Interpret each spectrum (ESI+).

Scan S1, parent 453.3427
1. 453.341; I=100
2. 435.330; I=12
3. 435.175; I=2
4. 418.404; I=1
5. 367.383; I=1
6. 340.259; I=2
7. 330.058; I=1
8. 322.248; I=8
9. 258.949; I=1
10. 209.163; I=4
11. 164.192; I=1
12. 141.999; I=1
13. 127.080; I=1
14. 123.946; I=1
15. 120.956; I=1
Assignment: Ion formula C24H45N4O4+; adduct and structure open. A better scan would help confirm this. tR 233 s.

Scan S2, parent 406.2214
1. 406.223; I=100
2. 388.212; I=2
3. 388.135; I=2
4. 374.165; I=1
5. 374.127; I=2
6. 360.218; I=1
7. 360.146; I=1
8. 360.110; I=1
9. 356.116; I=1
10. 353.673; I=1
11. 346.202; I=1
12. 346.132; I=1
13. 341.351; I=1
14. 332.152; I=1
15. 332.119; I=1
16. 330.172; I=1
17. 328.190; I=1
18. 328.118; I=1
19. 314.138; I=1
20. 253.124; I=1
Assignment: Best ion formula, uncertain: C22H32NO6+. A better scan would help confirm this. tR 235 s.

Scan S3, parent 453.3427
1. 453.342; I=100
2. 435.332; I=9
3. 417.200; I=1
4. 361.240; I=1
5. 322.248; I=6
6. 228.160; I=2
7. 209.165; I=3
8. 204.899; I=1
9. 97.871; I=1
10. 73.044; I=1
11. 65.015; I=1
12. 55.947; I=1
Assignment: Ion formula C24H45N4O4+; adduct and structure open. A better scan would help confirm this. tR 238 s.
Peak formulas, by exact mass: 453.342 precursor | 435.332 C24H43N4O3+ (loss of H2O) | 322.248 C18H32N3O2+

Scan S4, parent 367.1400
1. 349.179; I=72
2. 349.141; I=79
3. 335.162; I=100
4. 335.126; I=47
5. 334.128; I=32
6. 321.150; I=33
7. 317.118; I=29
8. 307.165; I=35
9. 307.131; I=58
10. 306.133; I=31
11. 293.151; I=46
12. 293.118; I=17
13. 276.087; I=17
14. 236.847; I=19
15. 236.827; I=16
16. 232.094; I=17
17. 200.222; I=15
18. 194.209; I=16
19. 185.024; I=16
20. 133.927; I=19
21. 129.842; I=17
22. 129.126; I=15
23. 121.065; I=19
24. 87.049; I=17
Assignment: Reads as metal adduct ion. tR 239 s.

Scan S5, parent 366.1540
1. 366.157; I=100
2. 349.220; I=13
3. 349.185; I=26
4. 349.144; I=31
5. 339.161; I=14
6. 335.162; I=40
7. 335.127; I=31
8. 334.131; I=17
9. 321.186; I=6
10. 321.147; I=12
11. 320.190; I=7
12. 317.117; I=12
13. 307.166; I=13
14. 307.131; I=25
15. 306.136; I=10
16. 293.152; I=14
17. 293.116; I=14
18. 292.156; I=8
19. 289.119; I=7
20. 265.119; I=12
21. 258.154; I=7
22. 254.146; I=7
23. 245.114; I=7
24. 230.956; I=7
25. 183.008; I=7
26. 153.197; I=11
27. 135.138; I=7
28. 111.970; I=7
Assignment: Likely calcium adduct ion: CaC15H29NO5Na+. tR 240 s.

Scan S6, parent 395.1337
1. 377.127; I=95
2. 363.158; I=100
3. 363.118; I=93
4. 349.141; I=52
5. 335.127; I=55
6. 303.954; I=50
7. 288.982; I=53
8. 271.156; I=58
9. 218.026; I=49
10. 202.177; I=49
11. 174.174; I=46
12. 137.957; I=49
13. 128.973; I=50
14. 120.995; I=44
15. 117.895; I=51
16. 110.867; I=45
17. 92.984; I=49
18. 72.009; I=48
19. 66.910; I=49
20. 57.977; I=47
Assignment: Best ion formula, uncertain: C19H23O9+. A better scan would help confirm this. tR 242 s.

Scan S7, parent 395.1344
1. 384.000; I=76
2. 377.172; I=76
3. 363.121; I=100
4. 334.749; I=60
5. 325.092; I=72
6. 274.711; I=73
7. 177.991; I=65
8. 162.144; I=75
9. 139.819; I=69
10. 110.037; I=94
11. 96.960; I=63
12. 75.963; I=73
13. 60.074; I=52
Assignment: Best ion formula, uncertain: C19H23O9+. A better scan would help confirm this. tR 243 s.

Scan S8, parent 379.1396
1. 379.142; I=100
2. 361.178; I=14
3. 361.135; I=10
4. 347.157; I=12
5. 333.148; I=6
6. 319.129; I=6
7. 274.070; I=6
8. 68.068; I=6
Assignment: Best ion formula, uncertain: C19H23O8+. A better scan would help confirm this. tR 244 s.

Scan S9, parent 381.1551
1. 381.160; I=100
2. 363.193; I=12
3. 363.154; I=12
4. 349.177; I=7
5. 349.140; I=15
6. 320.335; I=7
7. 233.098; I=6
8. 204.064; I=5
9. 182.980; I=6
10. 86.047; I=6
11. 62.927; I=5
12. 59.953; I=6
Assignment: Best ion formula, uncertain: C19H25O8+. A better scan would help confirm this. tR 249 s.

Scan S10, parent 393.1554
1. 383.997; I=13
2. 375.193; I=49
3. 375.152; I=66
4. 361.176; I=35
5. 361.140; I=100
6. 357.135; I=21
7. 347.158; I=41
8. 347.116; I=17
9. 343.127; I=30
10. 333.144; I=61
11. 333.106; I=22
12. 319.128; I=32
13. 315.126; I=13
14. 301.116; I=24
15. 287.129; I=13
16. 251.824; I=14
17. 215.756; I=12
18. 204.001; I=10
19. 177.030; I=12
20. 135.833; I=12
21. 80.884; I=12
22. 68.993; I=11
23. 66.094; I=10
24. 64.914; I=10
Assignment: Ion formula C20H25O8+; adduct and structure open. A better scan would help confirm this. tR 250 s.

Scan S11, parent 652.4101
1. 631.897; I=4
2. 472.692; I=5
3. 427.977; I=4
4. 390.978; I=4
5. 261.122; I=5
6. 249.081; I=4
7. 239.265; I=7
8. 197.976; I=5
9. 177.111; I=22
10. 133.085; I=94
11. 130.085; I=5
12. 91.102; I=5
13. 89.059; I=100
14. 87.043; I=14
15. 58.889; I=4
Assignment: [M+NH4]+ of C28H58O15, probably HO-PEG14-OH, OCCOCCOCCOCCOCCOCCOCCOCCOCCOCCOCCOCCOCCOCCO. Likely class: Organooxygen compounds. tR 252 s.
Peak formulas, by exact mass: 177.111 C8H17O4+ (*CCOCCOCCOCCO) | 133.085 C6H13O3+ (*CCOCCOCCO) | 89.059 C4H9O2+ (*CCOCCO) | 87.043 C4H7O2+
Chance of each structure for C28H58O15 [M+NH4]+: HO-PEG14-OH, OCCOCCOCCOCCOCCOCCOCCOCCOCCOCCOCCOCCOCCOCCO, p=0.84 | something else, p=0.16

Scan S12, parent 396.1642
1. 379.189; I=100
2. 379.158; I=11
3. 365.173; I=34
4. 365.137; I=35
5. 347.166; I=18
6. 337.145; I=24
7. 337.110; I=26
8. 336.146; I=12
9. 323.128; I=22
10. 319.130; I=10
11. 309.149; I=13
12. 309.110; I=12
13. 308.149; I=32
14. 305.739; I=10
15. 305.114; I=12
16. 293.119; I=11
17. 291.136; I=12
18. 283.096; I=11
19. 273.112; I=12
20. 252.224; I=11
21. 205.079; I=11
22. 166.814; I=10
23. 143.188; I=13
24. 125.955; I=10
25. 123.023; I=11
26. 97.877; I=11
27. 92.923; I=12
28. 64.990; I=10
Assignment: Best ion formula, uncertain: C19H26NO8+. This ion alone may not settle the call. tR 263 s.

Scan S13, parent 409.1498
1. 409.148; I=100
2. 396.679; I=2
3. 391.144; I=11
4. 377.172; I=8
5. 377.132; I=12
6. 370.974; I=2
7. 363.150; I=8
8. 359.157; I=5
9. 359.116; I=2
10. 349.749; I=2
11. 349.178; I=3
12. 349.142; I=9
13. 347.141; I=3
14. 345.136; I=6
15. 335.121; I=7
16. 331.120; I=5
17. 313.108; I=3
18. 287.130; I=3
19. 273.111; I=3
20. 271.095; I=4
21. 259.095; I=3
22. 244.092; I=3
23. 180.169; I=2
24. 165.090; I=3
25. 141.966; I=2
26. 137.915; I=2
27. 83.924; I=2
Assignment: Ion formula C20H25O9+; adduct and structure open. A better scan would help confirm this. tR 264 s.

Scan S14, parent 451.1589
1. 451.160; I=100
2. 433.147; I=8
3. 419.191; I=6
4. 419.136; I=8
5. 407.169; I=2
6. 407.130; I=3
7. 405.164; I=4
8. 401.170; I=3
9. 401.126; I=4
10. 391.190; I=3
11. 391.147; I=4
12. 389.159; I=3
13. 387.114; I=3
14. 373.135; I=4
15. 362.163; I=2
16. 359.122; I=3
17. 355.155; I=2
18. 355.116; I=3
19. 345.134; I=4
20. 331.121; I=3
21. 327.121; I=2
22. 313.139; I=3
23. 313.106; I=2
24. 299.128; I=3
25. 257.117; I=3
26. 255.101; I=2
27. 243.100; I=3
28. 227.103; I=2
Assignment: Ion formula C22H27O10+; adduct and structure open. A better scan would help confirm this. tR 276 s.

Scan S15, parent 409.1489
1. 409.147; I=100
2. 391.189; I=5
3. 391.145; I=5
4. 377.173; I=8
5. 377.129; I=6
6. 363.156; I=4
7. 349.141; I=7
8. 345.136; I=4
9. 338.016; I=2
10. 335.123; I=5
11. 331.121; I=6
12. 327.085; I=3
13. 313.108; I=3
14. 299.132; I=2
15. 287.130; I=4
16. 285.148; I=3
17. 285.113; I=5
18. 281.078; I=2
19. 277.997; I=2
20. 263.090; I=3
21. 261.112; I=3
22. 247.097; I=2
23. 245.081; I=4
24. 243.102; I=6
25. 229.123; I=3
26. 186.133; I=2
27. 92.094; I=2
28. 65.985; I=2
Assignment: Ion formula C20H25O9+; adduct and structure open. A better scan would help confirm this. tR 277 s.

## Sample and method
Source given for the study: environmental samples
Acquired on: Q Exactive
This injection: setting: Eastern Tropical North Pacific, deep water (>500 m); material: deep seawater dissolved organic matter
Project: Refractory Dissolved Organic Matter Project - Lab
Tags: dissolved organic matter
MassIVE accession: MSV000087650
